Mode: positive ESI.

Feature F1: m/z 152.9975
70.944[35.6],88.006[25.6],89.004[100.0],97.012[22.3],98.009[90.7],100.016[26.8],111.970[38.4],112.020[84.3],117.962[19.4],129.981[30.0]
Losses from the precursor: H2O + NH3 to 117.962. Retention time: 573 s.

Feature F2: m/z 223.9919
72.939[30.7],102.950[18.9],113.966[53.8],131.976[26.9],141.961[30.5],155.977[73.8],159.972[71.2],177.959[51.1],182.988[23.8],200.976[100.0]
Reads as inorganic or metal-containing ion. Retention time: 577 s.

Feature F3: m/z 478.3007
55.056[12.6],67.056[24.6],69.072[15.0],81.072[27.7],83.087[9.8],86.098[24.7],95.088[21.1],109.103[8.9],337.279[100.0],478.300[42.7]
Best ion formula, uncertain: C23H44NO9+. This spectrum alone may not be enough to confirm it. Retention time: 588 s.

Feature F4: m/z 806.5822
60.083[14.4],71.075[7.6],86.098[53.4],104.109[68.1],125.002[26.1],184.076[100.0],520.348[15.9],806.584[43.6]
Best ion formula, uncertain: C45H86KNO6P+. This ion alone may not settle the call. Retention time: 610 s.

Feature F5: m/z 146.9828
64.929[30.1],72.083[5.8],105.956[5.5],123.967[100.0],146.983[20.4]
Reads as inorganic or metal-containing ion. Retention time: 622 s.

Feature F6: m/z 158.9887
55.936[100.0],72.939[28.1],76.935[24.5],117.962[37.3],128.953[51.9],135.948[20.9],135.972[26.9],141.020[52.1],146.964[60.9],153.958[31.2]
Reads as inorganic or metal-containing ion. Retention time: 631 s.

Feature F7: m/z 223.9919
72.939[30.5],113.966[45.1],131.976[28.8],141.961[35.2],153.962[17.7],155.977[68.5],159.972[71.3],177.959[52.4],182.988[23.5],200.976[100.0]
Reads as inorganic or metal-containing ion. Retention time: 641 s.

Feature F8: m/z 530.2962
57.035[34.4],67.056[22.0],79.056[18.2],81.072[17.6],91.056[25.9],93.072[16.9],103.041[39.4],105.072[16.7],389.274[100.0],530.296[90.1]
Best ion formula, uncertain: C27H40N5O6+. This spectrum alone may not be enough to confirm it. Retention time: 646 s.

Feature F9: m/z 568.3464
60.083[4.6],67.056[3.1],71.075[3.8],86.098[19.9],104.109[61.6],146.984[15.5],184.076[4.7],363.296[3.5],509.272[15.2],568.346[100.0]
Best ion formula, uncertain: C30H50NO9+. This spectrum alone may not be enough to confirm it. Retention time: 648 s.

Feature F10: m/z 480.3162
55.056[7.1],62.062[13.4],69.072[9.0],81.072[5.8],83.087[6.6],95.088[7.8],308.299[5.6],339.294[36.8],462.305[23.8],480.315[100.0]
Best ion formula, uncertain: C23H46NO9+. This spectrum alone may not be enough to confirm it. Retention time: 666 s.

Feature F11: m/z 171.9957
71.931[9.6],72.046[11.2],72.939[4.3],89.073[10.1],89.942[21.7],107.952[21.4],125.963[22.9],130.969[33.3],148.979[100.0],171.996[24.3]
Reads as inorganic or metal-containing ion. Retention time: 671 s.

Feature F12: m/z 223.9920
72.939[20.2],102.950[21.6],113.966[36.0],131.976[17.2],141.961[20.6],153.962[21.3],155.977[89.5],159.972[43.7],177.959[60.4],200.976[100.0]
Reads as inorganic or metal-containing ion. Retention time: 690 s.

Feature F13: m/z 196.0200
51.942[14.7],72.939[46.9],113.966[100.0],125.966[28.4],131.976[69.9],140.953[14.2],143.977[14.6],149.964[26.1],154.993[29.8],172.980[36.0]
Reads as inorganic or metal-containing ion. Retention time: 698 s.

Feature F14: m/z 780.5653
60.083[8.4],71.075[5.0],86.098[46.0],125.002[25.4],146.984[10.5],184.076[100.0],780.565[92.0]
Best ion formula, uncertain: C43H84KNO6P+. This ion alone may not settle the call. Retention time: 704 s.
Assigned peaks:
184.076 C12H10NO+
780.565 C43H84KNO6P+ precursor

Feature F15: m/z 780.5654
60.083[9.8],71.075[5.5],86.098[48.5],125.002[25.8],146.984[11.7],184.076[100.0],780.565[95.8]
Best ion formula, uncertain: C43H84KNO6P+. This ion alone may not settle the call. Retention time: 733 s.
Assigned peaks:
184.076 C12H10NO+
780.565 C43H84KNO6P+ precursor

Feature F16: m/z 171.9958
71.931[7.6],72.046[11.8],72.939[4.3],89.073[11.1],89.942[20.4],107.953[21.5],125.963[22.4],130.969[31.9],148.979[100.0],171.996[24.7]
Reads as inorganic or metal-containing ion. Retention time: 749 s.

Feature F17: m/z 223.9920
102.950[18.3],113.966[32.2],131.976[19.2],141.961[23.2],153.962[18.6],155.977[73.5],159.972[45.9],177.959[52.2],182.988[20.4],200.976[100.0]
Reads as inorganic or metal-containing ion. Retention time: 757 s.

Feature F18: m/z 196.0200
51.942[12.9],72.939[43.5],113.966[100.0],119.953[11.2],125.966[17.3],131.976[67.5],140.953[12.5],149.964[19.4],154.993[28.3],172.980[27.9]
Reads as inorganic or metal-containing ion. Retention time: 758 s.

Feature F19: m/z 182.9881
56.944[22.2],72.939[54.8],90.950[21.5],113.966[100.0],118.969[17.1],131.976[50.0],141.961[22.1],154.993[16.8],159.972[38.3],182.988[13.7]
Reads as inorganic or metal-containing ion. Retention time: 767 s.

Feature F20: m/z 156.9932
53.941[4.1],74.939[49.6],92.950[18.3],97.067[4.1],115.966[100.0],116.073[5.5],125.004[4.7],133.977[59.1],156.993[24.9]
Reads as inorganic or metal-containing ion. Retention time: 769 s.

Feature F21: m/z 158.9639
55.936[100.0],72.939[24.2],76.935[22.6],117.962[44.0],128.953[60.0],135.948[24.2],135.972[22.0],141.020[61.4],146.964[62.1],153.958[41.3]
Reads as inorganic or metal-containing ion. Retention time: 775 s.

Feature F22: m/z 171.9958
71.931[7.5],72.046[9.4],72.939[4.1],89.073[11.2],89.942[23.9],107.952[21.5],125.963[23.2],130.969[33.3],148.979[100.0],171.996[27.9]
Reads as inorganic or metal-containing ion. Retention time: 775 s.

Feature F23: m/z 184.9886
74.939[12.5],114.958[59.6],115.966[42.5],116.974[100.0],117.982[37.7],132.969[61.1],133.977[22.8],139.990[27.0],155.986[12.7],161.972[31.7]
Reads as inorganic or metal-containing ion. Retention time: 785 s.

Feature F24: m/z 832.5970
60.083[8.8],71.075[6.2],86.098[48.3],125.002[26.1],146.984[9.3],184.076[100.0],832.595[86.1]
Best ion formula, uncertain: C47H88KNO6P+. This ion alone may not settle the call. Retention time: 805 s.
Assigned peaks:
184.076 C12H10NO+
832.595 C47H88KNO6P+ precursor

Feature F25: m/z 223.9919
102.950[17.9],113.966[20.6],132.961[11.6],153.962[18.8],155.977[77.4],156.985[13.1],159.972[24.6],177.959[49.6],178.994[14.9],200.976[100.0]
Reads as inorganic or metal-containing ion. Retention time: 805 s.

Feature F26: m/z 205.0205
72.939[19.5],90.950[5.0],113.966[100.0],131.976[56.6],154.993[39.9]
Reads as inorganic or metal-containing ion. Retention time: 831 s.

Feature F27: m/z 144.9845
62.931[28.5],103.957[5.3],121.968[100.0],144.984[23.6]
Reads as inorganic or metal-containing ion. Retention time: 847 s.

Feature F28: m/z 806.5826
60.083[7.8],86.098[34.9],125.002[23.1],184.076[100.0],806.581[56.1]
Best ion formula, uncertain: C45H86KNO6P+. This ion alone may not settle the call. Retention time: 864 s.
Assigned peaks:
184.076 C12H10NO+
806.581 C45H86KNO6P+ precursor

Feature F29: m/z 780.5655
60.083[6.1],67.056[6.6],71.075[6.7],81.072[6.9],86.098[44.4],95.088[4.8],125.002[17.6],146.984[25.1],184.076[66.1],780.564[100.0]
Best ion formula, uncertain: C43H84KNO6P+. This ion alone may not settle the call. Retention time: 880 s.
Assigned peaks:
184.076 C12H10NO+
780.564 C43H84KNO6P+ precursor

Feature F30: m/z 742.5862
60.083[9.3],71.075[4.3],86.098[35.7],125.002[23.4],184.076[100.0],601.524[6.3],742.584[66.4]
Best ion formula, uncertain: C41H81N3O6P+. This ion alone may not settle the call. Retention time: 893 s.
Assigned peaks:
184.076 C12H10NO+
742.584 C41H81N3O6P+ precursor

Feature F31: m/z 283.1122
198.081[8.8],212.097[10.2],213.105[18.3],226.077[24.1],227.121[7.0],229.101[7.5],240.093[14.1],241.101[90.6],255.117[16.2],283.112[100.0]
Losses from the precursor: CO to 255.117. Ranked ion formulas (unconfirmed): C21H15O+ 0.17. Retention time: 898 s.

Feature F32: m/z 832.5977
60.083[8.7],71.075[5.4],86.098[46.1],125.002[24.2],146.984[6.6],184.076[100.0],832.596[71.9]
Best ion formula, uncertain: C47H88KNO6P+. This ion alone may not settle the call. Retention time: 902 s.
Assigned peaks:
184.076 C12H10NO+
832.596 C47H88KNO6P+ precursor

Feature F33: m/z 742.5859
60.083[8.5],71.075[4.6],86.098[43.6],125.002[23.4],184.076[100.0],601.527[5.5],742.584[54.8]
Best ion formula, uncertain: C41H81N3O6P+. This ion alone may not settle the call. Retention time: 917 s.
Assigned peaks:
184.076 C12H10NO+
742.584 C41H81N3O6P+ precursor

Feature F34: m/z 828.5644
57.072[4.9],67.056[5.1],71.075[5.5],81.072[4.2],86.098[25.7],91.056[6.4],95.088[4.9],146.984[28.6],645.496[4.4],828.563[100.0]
Best ion formula, uncertain: C45H85KNNaO6P+. This ion alone may not settle the call. Retention time: 921 s.

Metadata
Organism or sample type: Homo sapiens
Study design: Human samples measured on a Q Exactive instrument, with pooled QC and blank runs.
Sample: method: Q Exactive
Project: data grenoble-08-06-2020-blabla
